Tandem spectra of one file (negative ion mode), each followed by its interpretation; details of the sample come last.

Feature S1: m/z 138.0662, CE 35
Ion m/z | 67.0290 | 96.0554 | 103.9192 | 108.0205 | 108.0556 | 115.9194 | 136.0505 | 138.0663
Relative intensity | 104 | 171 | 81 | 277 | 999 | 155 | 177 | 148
ann | C3H3N2- | C4H6N3- | - | - | C5H6N3- | - | - | C6H8N3O- (precursor)
-> Ion C6H8N3O-, likely [M-H]- of C6H9N3O; structure open. (p = 0.90). It comes off at 244 s.
Chance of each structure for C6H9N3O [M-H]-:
- 4-Amino-5-hydroxymethyl-2-methylpyrimidine, Cc1ncc(CO)c(=N)[nH]1, p=0.30
- not listed, p=0.70

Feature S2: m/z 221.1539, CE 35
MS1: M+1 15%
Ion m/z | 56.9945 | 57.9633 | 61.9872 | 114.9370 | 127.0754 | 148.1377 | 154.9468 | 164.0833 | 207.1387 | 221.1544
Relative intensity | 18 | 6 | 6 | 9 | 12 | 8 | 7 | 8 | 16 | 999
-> Composition C14H21O2-; not identified further. This scan alone may not settle the call. It comes off at 249 s.

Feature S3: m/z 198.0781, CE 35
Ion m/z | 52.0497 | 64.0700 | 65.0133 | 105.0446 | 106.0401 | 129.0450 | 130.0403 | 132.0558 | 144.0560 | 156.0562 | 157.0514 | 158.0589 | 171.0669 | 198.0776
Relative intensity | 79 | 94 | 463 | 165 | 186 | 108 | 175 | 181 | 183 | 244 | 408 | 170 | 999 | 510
ann | - | - | C3HN2- | C6H5N2- | C5H4N3- | C8H5N2- | C7H4N3- | C7H6N3- | C8H6N3- | C9H6N3- | C8H5N4- | C8H6N4-• | C9H7N4- | C10H8N5- (precursor)
-> Best ion formula, uncertain: C10H8N5-. (p = 0.62). It comes off at 259 s.

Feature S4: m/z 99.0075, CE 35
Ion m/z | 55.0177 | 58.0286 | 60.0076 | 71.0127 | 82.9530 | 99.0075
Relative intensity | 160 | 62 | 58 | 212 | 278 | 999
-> Mass differences fit CO to 71.0127, CO2 to 55.0177. Fragments with one fitting formula: 71.0127 C3H3O2-, 55.0177 C3H3O-. It comes off at 250 s.

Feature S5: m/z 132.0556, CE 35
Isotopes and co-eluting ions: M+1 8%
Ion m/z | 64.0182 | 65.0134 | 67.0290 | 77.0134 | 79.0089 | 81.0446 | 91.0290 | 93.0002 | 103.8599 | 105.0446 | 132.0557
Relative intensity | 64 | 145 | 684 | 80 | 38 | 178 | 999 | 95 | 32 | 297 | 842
ann | C4H2N- | C3HN2- | C3H3N2- | C4HN2- | - | - | C5H3N2- | - | - | C6H5N2- | C7H6N3- (precursor)
-> Best ion formula, uncertain: C7H6N3-. This spectrum alone may not be enough to confirm it. (p = 0.66). It comes off at 256 s.

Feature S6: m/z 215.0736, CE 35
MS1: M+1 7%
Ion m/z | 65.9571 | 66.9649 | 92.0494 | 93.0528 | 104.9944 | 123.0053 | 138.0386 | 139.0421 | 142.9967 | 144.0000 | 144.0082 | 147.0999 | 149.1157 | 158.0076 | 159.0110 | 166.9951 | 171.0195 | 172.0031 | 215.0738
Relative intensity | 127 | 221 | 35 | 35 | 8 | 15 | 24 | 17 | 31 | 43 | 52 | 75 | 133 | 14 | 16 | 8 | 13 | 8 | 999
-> Unknown. It comes off at 252 s.

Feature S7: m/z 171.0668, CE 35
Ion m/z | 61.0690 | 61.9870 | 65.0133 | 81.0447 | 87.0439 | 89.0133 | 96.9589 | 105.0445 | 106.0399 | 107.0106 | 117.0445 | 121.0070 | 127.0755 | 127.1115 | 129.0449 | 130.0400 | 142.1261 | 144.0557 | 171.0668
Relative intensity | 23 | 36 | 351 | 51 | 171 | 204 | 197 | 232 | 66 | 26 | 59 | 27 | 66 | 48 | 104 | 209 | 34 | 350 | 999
ann | - | - | C3HN2- | - | - | - | - | C6H5N2- | C5H4N3- | - | C7H5N2- | - | - | - | C8H5N2- | C7H4N3- | - | C8H6N3- | C9H7N4- (precursor)
-> Best ion formula, uncertain: C9H7N4-. This spectrum alone may not be enough to confirm it. (p = 0.81). It comes off at 258 s.

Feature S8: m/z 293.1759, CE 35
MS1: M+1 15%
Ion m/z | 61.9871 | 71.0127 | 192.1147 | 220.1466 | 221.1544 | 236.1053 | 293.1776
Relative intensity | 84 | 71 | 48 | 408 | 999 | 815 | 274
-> Composition C17H25O4-; not identified further. This scan alone may not settle the call. It comes off at 245 s.

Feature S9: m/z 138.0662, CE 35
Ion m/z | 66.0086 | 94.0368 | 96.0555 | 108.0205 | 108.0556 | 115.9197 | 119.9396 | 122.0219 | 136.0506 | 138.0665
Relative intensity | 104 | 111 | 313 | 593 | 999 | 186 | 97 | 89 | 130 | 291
ann | - | - | C4H6N3- | - | C5H6N3- | - | - | - | - | C6H8N3O- (precursor)
-> Ion C6H8N3O-, likely [M-H]- of C6H9N3O; structure open. (p = 0.88). It comes off at 256 s.
Chance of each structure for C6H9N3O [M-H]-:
- 4-Amino-5-hydroxymethyl-2-methylpyrimidine, Cc1ncc(CO)c(=N)[nH]1, p=0.30
- not listed, p=0.70

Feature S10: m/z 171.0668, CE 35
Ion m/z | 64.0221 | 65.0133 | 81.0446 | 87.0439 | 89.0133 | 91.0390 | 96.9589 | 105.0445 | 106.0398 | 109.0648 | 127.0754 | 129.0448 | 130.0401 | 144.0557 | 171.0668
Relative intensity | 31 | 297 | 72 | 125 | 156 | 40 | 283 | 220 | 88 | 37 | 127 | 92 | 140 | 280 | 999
ann | - | C3HN2- | - | - | - | - | - | C6H5N2- | C5H4N3- | - | - | C8H5N2- | C7H4N3- | C8H6N3- | C9H7N4- (precursor)
-> Best ion formula, uncertain: C9H7N4-. This spectrum alone may not be enough to confirm it. (p = 0.80). It comes off at 246 s.

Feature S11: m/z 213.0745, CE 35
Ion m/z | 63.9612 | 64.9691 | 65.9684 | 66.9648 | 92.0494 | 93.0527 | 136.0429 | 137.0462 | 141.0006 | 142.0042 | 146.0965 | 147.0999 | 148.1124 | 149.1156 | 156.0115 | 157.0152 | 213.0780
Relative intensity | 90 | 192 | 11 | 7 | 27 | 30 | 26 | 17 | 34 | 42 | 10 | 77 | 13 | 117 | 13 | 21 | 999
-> Fragments with one fitting formula: 92.0494 C6H6N-. The spectrum may be mixed. It comes off at 248 s.

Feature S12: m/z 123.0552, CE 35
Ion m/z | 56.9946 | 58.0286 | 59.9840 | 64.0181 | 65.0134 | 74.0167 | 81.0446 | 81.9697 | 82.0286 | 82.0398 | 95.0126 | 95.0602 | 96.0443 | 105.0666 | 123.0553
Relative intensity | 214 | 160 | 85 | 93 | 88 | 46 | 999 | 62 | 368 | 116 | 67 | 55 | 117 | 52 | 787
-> Mass differences fit HCN to 96.0443, C2H2O to 81.0446. Fragments with one fitting formula: 95.0602 C5H7N2-, 82.0286 C4H4NO-, 81.0446 C4H5N2-, 64.0181 C4H2N-. It comes off at 255 s.

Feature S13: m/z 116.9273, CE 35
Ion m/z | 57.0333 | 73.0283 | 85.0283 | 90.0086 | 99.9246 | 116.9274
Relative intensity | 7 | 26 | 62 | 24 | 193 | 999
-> Unknown. It comes off at 249 s.

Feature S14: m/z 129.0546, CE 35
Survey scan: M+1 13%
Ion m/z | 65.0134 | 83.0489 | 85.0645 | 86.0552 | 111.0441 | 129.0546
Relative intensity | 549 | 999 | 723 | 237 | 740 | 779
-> Mass differences fit H2O to 111.0441, CO2 to 85.0645, CH2O2 to 83.0489. It comes off at 250 s.

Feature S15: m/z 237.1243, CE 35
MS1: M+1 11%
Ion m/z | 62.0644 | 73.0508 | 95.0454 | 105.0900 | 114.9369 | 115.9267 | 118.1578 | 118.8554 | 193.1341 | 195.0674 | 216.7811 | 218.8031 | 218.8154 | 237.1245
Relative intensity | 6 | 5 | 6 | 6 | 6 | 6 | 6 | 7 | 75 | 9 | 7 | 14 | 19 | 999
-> Tentative formulas, best first: C12H17N2O3- (score 0.46, explains 32%); C10H22O4P- (score 0.08, explains 26%). Fragments with one fitting formula: 105.0900 C5H13O2-. It comes off at 259 s.

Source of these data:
Instrument: Q Exactive
Preparation in this study: Particulate cells on PVDF filters extracted by mechanical and chemical disruption; ZIC-pHILIC column, polarity switching, Q Exactive HF-X Orbitrap, DDA, 60,000 resolution, m/z 60-900.
Run details: run type: standard; method: HILIC negative mode DDA; material: standard mix of compounds in water; sample source: Standards; chromatography: HILIC; SeQuant ZIC- pHILIC (150 x 2.1mm,5um)
Data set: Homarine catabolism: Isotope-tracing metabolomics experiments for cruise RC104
